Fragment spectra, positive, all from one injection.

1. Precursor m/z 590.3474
101.039 123 C8H5+
105.108 98
112.035 92
116.011 150
120.086 124
137.075 88
144.010 156 C5H6NO2S+
162.022 303
163.073 96
164.025 86
167.085 101
180.065 92 C9H10NO3+
181.061 93 C8H9N2O3+
188.061 83
219.140 121 C11H23O2S+
231.038 117 C11H7N2O4+
254.280 140
269.228 176 C17H33S+
286.002 97
292.972 93
312.271 999 C19H38NS+
313.274 120
314.278 111
340.259 216
358.275 490 C20H40NO2S+
387.267 85 C20H39N2O3S+
398.264 265
399.271 407
415.300 602 C27H43OS+
416.285 194
443.289 220
461.297 183 C26H41N2O5+
515.321 176
567.351 87
584.389 96
590.342 123 C28H52N3O8S+ precursor
Assignment: Likely formula C28H51N3O8S ([M+H]+, ion C28H52N3O8S+). A better scan would help confirm this. Confidence 0.80. tR 7.0 min.

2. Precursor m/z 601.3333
98.985 61
155.010 116 C3H8O5P+
173.021 34
261.035 47 C6H14O9P+
267.267 41 C18H35O+
335.074 22
341.303 999 C21H41O3+
342.307 195
343.309 28
429.318 20
Assignment: Tentatively the lipid LPI 18:0 (C27H53O12P, [M+H]+). Confidence 0.70. tR 7.3 min.

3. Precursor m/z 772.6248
120.963 60
135.112 27
136.074 30
151.145 29
155.009 36
184.073 999 C5H15NO4P+
185.074 66
195.003 239
196.000 42 C4H7NO6P+
204.092 28
227.173 37
265.247 36
268.274 26
288.146 32
300.202 29
306.908 26
339.288 47 C21H39O3+
382.272 27
385.711 29
441.952 35
476.216 38
538.819 26
575.256 30
577.512 47
591.556 34
603.538 164
604.569 40
606.581 33
607.562 30
620.808 35
631.563 59 C41H75O4+
639.282 68
704.399 28
706.920 26
769.494 31
772.627 93
Assignment: Tentatively the lipid PC O-36:2 (C44H86NO7P, [M+H]+). A better scan would help confirm this. Confidence 0.69. tR 7.3 min.

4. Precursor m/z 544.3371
104.115 87
105.113 81
109.104 66
120.975 90
129.098 87
146.974 74
155.010 74 C3H8O5P+
164.991 55
184.072 999 C5H15NO4P+
199.046 92
207.999 87 C5H7NO6P+
240.142 70
296.245 62
334.071 79
336.177 75
339.290 230 C24H37N+•
341.291 66
365.305 59 C23H41O3+
394.056 72
397.239 68
409.943 65
426.996 70
441.252 63 C27H38O3P+
459.252 328
468.269 61
470.298 56 C25H45NO5P+
484.686 103
485.261 788 C25H42O7P+
486.267 173
487.266 76
496.268 68
499.922 94
534.266 57
541.236 56
Assignment: Probably LPC 20:4, C28H50NO7P, as [M+H]+. Confidence 0.73. tR 7.0 min.

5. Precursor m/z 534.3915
86.092 23
95.086 30
104.107 687 C5H14NO+
105.113 64
124.999 118 C2H6O4P+
134.108 27
184.073 999 C5H15NO4P+
185.081 23
429.193 24
437.196 24
473.255 21
534.391 462 C28H57NO6P+ precursor
Assignment: Likely formula C28H56NO6P ([M+H]+, ion C28H57NO6P+). Class: Glycerophospholipids. Confidence 0.94. tR 7.2 min.

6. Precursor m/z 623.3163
98.071 67
139.115 62
155.006 75
176.993 201
180.028 71
195.014 63 C5H7O8+
204.055 62
221.055 77
265.005 177
266.012 62
267.257 54
283.021 476
284.020 108
301.144 63
339.302 57
341.304 772 C21H41O3+
341.344 76
342.312 142
343.910 76
353.265 57
357.049 236
365.130 108 C13H27NaO8P+
367.321 68
381.297 53
393.976 137
431.255 65 C22H40O6P+
443.251 546 C21H41NaO6P+
444.259 163
459.230 69
461.261 381 C21H43NaO7P+
477.982 75
493.247 54
496.717 64
540.010 134
621.196 61
623.315 999 C27H53NaO12P+ precursor
Assignment: Tentatively the lipid LPI 18:0 (C27H53O12P, [M+Na]+). Confidence 0.63. tR 7.3 min.

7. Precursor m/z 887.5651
104.098 65
110.077 74
133.064 56 C9H9O+
157.106 80
160.092 62
250.902 68
267.257 71
269.221 99
279.110 66
283.018 238 C8H12O9P+
288.225 63
292.091 81
299.086 66
335.073 63
341.303 356 C21H41O3+
342.313 102
410.834 56
437.212 59
479.254 50
486.301 77
502.259 53
504.335 58
508.384 123
530.352 115
561.241 57 C26H42O11P+
591.532 69 C38H71O4+
607.558 54 C39H75O4+
623.406 52 C35H60O7P+
627.532 999 C41H71O4+
628.530 276
629.527 90
631.557 83
699.617 57
701.642 53
701.882 60
801.466 70
Assignment: Likely formula C47H83O13P ([M+H]+, ion C47H84O13P+). Class: Glycerophospholipids. Confidence 0.77. tR 7.1 min.

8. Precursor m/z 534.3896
93.071 93
95.085 58 C7H11+
98.981 59
104.106 621 C5H14NO+
104.128 76
105.069 59 C8H9+
107.083 62
124.997 152
133.101 78 C10H13+
136.072 47
139.111 58 C9H15O+
143.014 55
157.095 50
163.076 49
166.060 114
181.047 83
184.073 999 C5H15NO4P+
185.075 53
186.073 53
188.240 41
189.168 79
206.166 59
220.139 45
240.101 94
246.899 49
305.164 87
334.315 130
338.951 42
388.059 55
391.315 91
392.325 41 C21H47NO3P+
393.298 266
394.294 43
419.219 43
532.368 123
534.388 230 C28H57NO6P+ precursor
Assignment: Tentatively the lipid LPC O-20:2 (C28H56NO6P, [M+H]+). Confidence 0.57. tR 7.3 min.

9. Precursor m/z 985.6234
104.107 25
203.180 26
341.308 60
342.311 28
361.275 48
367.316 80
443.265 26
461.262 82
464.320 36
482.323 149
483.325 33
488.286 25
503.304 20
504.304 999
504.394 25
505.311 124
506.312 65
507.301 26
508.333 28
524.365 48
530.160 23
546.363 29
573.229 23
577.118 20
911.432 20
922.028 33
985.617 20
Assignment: Best ion formula, uncertain: C46H96N2NaO14P2+. Confidence 0.70. tR 7.4 min.

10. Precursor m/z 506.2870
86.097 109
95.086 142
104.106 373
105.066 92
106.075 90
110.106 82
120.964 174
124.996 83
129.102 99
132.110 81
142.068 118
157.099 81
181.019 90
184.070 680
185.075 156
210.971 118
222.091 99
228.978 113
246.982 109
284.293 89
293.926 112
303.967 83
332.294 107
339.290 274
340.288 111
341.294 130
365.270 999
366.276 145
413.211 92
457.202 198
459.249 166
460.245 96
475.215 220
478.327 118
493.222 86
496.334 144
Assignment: Best ion formula, uncertain: C24H45NO8P+. A better scan would help confirm this. tR 6.8 min.

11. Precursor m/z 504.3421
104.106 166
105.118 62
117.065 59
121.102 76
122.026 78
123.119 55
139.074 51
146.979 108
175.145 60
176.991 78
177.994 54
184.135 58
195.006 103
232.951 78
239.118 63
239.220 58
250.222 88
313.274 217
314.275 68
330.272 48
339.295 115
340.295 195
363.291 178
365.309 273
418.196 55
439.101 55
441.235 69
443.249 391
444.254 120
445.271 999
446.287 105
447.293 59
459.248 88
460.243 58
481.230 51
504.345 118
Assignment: Best ion formula, uncertain: C24H52NNaO6P+. tR 6.9 min.

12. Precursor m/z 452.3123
84.082 44
96.089 24
97.099 37
98.096 27
98.985 28
155.011 35
252.289 25
280.300 999 C19H38N+
281.301 286
298.308 375 C19H40NO+
299.317 49
300.314 22
323.187 21
378.277 57
434.292 23
452.311 48 C22H47NO6P+ precursor
Assignment: Tentatively the lipid LPE O-17:1 (C22H46NO6P, [M+H]+). A better scan would help confirm this. Confidence 0.69. tR 7.1 min.

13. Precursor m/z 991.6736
104.106 97 C5H14NO+
173.124 39
184.074 180 C12H10NO+
185.089 34
194.993 56
263.112 41
266.130 61
292.103 52 C11H18NO8+
331.973 33
334.300 54
339.283 201
340.300 41 C24H38N+
392.203 39
448.218 46
451.193 52
478.334 51
480.303 70
496.340 999 C31H46NO4+
497.335 186
502.290 157
503.315 48
518.324 212
519.344 132
522.353 111
523.588 42
524.277 91
535.244 44
544.338 48
545.356 41
546.293 43 C23H50NO9P2+
690.254 33
720.348 46
890.341 42
912.483 50
987.510 46
991.670 290 C48H101N2O14P2+ precursor
Assignment: Composition C48H101N2O14P2+; not identified further. A better scan would help confirm this. Confidence 0.95. tR 6.8 min.

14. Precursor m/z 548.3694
86.106 107
95.084 68
104.102 56
120.963 82
125.002 105
130.048 71 C5H8NO3+
137.165 56
142.034 76
179.142 53 C12H19O+
184.073 999 C5H15NO4P+
185.079 104 C9H13O4+
195.004 62 C5H8O6P+
207.022 54
207.994 100
246.996 53
300.285 84
310.319 85
339.221 55
339.288 118 C21H39O3+
341.172 66 C14H30O7P+
342.220 53 C18H33NO3P+
351.301 67
357.229 60
359.180 92
365.300 160
376.288 57
407.321 111
443.249 73
459.215 64
459.249 64
475.210 78
479.328 59
515.823 55
528.263 60
531.236 65
546.351 56
Assignment: Probably LPC 20:2, C28H54NO7P, as [M+H]+. Confidence 0.82. tR 7.0 min.

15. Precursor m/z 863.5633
115.041 69
120.084 85
124.122 93
185.036 93
201.102 64
251.126 82 C14H19O4+
258.153 75
264.238 86
264.882 96
265.256 83
302.189 87
338.276 75
359.208 68
364.176 62
406.888 63
415.216 88
457.171 68
464.313 65
491.186 62 C18H36O13P+
548.238 74
573.123 77
573.773 78
596.875 65
603.534 999 C39H71O4+
604.536 351
605.385 107
605.538 320
605.605 66
606.567 120 C43H74O+•
625.586 73 C43H77O2+
672.379 64
834.558 68
859.536 77
860.738 66
861.061 76
861.630 89
Assignment: Likely formula C45H83O13P ([M+H]+, ion C45H84O13P+). Confidence 0.78. tR 7.2 min.

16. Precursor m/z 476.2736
95.084 73
97.100 147 C7H13+
116.006 74
123.115 175 C9H15+
136.008 98
136.934 80
139.111 191 C9H15O+
151.982 56
176.994 58
186.123 73
195.003 156
221.223 73
239.234 126 C16H31O+
241.029 189
263.234 60
265.254 135
270.932 102
306.279 125 C20H36NO+
308.292 75
308.940 83
313.274 519
314.276 128
321.201 54
335.246 92
337.194 73
337.272 410
339.288 999
353.268 136
358.245 135 C17H38NNaO3P+
405.148 81
415.220 147 C19H37NaO6P+
415.272 55
433.232 920 C19H39NaO7P+
434.232 232
467.211 107
476.279 66
Assignment: Composition C21H44NNaO7P+; not identified further. Class: Glycerophospholipids. Confidence 0.92. tR 6.7 min.

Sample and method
Species: Homo sapiens
Acquired on: maXis
Material: sputum
Clinical group: cystic fibrosis
Method: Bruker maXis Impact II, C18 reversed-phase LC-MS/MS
Extract: ethyl acetate and methanol
Title: Longitudinal CF Sputum Samples
Tags: Cystic Fibrosis
Repository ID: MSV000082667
